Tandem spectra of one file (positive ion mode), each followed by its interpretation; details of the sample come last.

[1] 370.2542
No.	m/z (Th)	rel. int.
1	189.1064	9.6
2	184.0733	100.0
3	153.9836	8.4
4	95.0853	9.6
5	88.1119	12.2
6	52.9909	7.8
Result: By mass alone: 95.0853 C7H11+, 88.1119 C5H14N+. The spectrum may be mixed. Retention time: 234 s. Collision energy 30.

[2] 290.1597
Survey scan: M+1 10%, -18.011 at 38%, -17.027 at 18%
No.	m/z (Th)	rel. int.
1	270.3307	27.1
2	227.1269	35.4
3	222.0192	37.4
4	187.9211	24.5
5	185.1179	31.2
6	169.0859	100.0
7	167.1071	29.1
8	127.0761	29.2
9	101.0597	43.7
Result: Ion C13H24NO6+, likely [M+NH4]+ of C13H20O6; structure open. Retention time: 233 s. Collision energy 30.
Assigned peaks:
m/z 101.0597 C5H9O2+
m/z 127.0761 C7H11O2+
m/z 167.1071 C10H15O2+
m/z 169.0859 C9H13O3+
m/z 185.1179 C10H17O3+
m/z 227.1269 C12H19O4+ (loss of CH5NO2)

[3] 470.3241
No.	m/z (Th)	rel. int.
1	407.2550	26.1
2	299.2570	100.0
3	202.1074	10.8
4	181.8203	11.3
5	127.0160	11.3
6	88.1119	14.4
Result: Tentative composition C22H49NO7P+. Another ion of the same compound would help confirm this. The spectrum may be mixed. Retention time: 233 s. Collision energy 30.
Assigned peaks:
m/z 88.1119 C5H14N+
m/z 127.0160 C2H8O4P+
m/z 202.1074 C9H16NO4+
m/z 299.2570 C18H35O3+
m/z 407.2550 C20H40O6P+ (loss of C2H9NO)

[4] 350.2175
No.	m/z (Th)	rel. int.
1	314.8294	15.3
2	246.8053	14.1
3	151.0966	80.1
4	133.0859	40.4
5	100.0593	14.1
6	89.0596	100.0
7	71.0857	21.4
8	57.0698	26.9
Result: Tentative composition C16H32NO7+. The spectrum may be mixed. Retention time: 233 s. Collision energy 30.
Assigned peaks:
m/z 57.0698 C4H9+
m/z 71.0857 C5H11+
m/z 89.0596 C4H9O2+
m/z 133.0859 C6H13O3+
m/z 151.0966 C6H15O4+

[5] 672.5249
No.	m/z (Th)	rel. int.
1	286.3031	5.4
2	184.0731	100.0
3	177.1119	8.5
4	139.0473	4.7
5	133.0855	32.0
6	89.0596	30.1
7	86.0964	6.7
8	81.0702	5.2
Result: By mass alone: 133.0855 C6H13O3+, 89.0596 C4H9O2+, 86.0964 C5H12N+. Commonly read as 133.0855 (polyethylene glycol unit), 89.0596 (polyethylene glycol unit), though other structures fit. The spectrum may be mixed. Retention time: 234 s. Collision energy 30.

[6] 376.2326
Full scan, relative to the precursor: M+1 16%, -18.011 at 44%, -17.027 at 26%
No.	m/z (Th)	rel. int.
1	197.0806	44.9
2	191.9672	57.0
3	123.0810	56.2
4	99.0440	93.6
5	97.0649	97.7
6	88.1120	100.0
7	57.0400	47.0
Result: Tentative composition C18H34NO7+. This scan alone may not settle the call. Retention time: 231 s. Collision energy 30.
Assigned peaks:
m/z 88.1120 C5H14N+
m/z 97.0649 C6H9O+
m/z 99.0440 C5H7O2+
m/z 123.0810 C8H11O+
m/z 197.0806 C10H13O4+

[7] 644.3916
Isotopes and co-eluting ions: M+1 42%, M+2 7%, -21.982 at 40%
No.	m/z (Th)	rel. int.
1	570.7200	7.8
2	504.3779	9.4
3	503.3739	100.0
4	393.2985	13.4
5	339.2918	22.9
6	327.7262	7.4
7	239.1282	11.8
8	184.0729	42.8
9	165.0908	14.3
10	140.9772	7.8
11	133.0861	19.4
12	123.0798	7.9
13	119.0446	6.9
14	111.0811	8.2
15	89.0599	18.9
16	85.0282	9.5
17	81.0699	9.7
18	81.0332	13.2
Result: Tentative composition C33H59NO9P+. Retention time: 232 s. Collision energy 30.
Assigned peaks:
m/z 81.0332 C5H5O+
m/z 81.0699 C6H9+
m/z 85.0282 C4H5O2+
m/z 111.0811 C7H11O+
m/z 123.0798 C8H11O+
m/z 165.0908 C10H13O2+
m/z 184.0729 C5H15NO4P+
m/z 239.1282 C13H19O4+
m/z 339.2918 C24H37N+•
m/z 393.2985 C24H41O4+

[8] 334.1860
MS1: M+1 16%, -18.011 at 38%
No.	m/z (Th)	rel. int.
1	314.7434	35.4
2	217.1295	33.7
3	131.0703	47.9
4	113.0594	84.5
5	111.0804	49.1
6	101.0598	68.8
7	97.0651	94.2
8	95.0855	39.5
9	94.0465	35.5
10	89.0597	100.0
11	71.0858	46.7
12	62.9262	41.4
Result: Tentative composition C15H28NO7+. This scan alone may not settle the call. Retention time: 234 s. Collision energy 30.
Assigned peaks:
m/z 71.0858 C5H11+
m/z 89.0597 C4H9O2+
m/z 95.0855 C7H11+
m/z 97.0651 C6H9O+
m/z 101.0598 C5H9O2+
m/z 111.0804 C7H11O+
m/z 113.0594 C6H9O2+
m/z 131.0703 C6H11O3+

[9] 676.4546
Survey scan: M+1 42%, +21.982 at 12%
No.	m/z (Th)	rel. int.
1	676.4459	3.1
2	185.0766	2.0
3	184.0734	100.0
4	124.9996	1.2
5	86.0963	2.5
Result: Tentative composition C35H67NO9P+. Retention time: 234 s. Collision energy 30.
Assigned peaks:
m/z 184.0734 C5H15NO4P+
m/z 676.4459 precursor

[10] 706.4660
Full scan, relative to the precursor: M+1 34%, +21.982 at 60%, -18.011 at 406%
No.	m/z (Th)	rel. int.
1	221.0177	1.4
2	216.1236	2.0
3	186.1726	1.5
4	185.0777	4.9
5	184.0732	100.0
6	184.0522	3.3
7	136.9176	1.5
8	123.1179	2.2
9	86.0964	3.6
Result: The ion is C36H69NO10P+. Likely class: Glycerophospholipids. Retention time: 233 s. Collision energy 30.
Assigned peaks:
m/z 184.0732 C5H15NO4P+

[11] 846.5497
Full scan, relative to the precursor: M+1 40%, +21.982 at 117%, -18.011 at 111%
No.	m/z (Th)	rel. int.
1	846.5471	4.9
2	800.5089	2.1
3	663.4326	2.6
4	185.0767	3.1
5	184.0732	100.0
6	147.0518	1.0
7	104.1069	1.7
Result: Tentative composition C44H81NO12P+. Retention time: 233 s. Collision energy 30.
Assigned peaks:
m/z 184.0732 C5H15NO4P+
m/z 846.5471 precursor

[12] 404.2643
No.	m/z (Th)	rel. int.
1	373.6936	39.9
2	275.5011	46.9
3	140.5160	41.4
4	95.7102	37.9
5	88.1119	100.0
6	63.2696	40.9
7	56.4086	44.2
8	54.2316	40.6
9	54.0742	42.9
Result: Tentative composition C20H38NO7+. This scan alone may not settle the call. Much of the strong signal is not assigned to this ion. The spectrum may be mixed. Retention time: 233 s. Collision energy 30.

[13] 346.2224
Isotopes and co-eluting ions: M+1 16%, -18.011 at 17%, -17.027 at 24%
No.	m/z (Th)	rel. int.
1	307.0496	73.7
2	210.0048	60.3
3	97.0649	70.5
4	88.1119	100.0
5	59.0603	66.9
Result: Tentative composition C17H32NO6+. This scan alone may not settle the call. Much of the strong signal is not assigned to this ion. Retention time: 232 s. Collision energy 30.

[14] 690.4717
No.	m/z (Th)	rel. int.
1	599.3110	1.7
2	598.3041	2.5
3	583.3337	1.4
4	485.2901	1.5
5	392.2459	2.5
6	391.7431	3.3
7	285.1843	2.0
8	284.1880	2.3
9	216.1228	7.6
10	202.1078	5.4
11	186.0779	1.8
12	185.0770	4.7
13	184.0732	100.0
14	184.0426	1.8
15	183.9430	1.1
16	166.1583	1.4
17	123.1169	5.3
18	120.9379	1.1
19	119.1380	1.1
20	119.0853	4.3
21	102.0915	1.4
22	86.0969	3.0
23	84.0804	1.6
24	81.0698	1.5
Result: Tentatively the lipid PC 28:2;O (C36H68NO9P, [M+H]+). The spectrum may be mixed. Retention time: 234 s. Collision energy 30.
Assigned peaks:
m/z 119.0853 C9H11+
m/z 123.1169 C9H15+
m/z 184.0732 C5H15NO4P+
m/z 202.1078 C9H16NO4+
m/z 216.1228 C10H18NO4+

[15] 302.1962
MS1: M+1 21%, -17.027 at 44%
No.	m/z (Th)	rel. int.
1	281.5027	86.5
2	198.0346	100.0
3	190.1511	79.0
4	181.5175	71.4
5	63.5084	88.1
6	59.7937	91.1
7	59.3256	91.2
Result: Tentative composition C15H28NO5+. This scan alone may not settle the call. Much of the strong signal is not assigned to this ion. Retention time: 233 s. Collision energy 30.

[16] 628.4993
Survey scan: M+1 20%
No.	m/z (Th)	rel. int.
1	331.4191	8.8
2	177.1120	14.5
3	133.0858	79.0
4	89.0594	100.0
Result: [M+NH4]+ of C32H66O10; a weak lead is CCCCCCCCCCCCCCOCCOCCOCCOCCOCCOCCOCCOCCOCCO or something close to it. Likely class: Organooxygen compounds. Retention time: 233 s. Collision energy 30.
Possible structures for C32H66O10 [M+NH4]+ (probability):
0.66 CCCCCCCCCCCCCCOCCOCCOCCOCCOCCOCCOCCOCCOCCO
0.34 none of these
Assigned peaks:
m/z 89.0594 C4H9O2+
m/z 133.0858 C6H13O3+
m/z 177.1120 C8H17O4+

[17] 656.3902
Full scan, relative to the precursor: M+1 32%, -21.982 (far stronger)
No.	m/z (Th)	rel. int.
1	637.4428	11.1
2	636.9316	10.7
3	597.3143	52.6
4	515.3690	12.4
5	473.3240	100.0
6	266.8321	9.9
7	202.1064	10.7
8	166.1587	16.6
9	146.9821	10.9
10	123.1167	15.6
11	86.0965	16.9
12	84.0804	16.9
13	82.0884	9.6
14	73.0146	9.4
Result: Tentatively the lipid PC 24:2;O (C32H60NO9P, [M+Na]+). Retention time: 233 s. Collision energy 30.
Assigned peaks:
m/z 84.0804 C5H10N+
m/z 86.0965 C5H12N+
m/z 123.1167 C9H15+
m/z 146.9821 C2H5NaO4P+
m/z 166.1587 C11H20N+
m/z 202.1064 C9H16NO4+
m/z 515.3690 C30H52NaO5+
m/z 597.3143 C29H51NaO9P+ (loss of C3H9N)

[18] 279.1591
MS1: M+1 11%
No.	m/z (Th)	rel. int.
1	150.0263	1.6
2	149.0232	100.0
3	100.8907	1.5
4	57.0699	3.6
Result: [M+H]+ of C16H22O4; a weak lead is Dibutyl phthalate, CCCCOC(=O)c1ccccc1C(=O)OCCCC or something close to it. Likely class: Benzene and substituted derivatives. Retention time: 232 s. Collision energy 30.
Possible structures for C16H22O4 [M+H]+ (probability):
0.55 Dibutyl phthalate, CCCCOC(=O)c1ccccc1C(=O)OCCCC
0.11 Diisobutyl phthalate, CC(C)COC(=O)c1ccccc1C(=O)OCC(C)C
0.34 none of these
Assigned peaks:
m/z 149.0232 C8H5O3+

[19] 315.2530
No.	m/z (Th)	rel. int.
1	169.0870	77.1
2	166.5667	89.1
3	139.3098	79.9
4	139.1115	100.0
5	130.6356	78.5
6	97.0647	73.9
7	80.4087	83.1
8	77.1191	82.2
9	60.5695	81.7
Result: Tentative composition C18H35O4+. This scan alone may not settle the call. Much of the strong signal is not assigned to this ion. The spectrum may be mixed. Retention time: 233 s. Collision energy 30.

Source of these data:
Organism: Caenorhabditis elegans
MS platform: Thermo Orbitrap ID-X Tribrid
Sample metadata: genotype: osm-8(dr170) mutant; material: whole worms (day 1 adults); method: positive mode lipidomics, C18; medium: NGM plates with OP50, 51 mM NaCl; time: day 1 adult; chromatography: Reversed phase; Thermo Accucore Vanquish C18+ UHPLC (100 x 2.1mm, 1.5um)
Data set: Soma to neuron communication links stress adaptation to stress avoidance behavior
